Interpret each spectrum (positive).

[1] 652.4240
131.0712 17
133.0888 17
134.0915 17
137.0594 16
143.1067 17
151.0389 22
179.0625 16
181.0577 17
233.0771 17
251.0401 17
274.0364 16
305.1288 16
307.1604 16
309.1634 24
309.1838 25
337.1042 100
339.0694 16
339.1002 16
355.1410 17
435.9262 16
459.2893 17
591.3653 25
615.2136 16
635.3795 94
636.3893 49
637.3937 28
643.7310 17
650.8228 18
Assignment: Ion formula probably C32H62NO12+. This spectrum alone may not be enough to confirm it. RT 2.9 min.

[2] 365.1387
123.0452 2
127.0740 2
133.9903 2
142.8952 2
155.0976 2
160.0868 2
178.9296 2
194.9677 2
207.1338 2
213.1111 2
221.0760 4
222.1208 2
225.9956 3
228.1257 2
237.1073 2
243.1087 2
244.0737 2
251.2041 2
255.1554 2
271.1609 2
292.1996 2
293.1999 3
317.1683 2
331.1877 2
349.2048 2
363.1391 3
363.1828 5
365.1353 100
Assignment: Ion formula probably C20H22NaO5+. This ion alone may not settle the call. RT 3.5 min.

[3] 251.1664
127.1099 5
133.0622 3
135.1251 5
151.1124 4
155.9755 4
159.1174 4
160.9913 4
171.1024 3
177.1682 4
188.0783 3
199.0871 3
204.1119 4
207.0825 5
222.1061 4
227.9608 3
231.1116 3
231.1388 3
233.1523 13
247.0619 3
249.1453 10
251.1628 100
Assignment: Ion formula probably C15H23O3+. This scan alone may not settle the call. RT 3.8 min.

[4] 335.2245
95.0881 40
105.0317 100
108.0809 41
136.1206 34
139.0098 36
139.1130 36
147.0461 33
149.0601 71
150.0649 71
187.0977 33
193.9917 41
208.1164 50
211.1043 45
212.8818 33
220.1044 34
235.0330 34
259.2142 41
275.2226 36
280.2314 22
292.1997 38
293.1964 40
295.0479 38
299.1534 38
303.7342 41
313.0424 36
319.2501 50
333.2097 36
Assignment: Ion formula probably C20H31O4+. This scan alone may not settle the call. RT 5.2 min.

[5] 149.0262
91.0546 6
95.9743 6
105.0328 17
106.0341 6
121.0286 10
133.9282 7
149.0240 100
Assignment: Ion formula probably C5H9O3S+. RT 6.2 min.

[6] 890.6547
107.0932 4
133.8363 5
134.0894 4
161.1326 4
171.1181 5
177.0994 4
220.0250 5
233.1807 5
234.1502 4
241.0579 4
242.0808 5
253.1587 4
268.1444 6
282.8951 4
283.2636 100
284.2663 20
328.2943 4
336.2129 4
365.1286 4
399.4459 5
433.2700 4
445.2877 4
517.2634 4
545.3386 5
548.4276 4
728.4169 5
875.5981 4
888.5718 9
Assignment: Ion formula probably C48H93NO11P+. This scan alone may not settle the call. RT 7.5 min.

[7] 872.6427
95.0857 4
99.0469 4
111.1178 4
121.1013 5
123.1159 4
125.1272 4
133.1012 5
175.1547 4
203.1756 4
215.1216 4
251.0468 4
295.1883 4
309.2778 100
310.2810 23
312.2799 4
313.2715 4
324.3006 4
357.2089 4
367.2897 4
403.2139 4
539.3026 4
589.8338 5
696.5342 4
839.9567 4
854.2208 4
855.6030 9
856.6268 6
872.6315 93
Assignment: Ion formula probably C48H91NO10P+. RT 7.6 min.

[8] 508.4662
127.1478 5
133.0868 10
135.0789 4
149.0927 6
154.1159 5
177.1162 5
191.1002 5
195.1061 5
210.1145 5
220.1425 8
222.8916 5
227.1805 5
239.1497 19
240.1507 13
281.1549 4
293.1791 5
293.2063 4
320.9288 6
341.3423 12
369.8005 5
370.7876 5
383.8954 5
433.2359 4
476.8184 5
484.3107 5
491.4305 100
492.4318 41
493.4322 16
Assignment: Ion formula probably C32H62NO3+. This scan alone may not settle the call. RT 8.7 min.

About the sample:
Organism or sample type: Homo sapiens
Mass spectrometer: maXis
This injection: material: skin swab
Study: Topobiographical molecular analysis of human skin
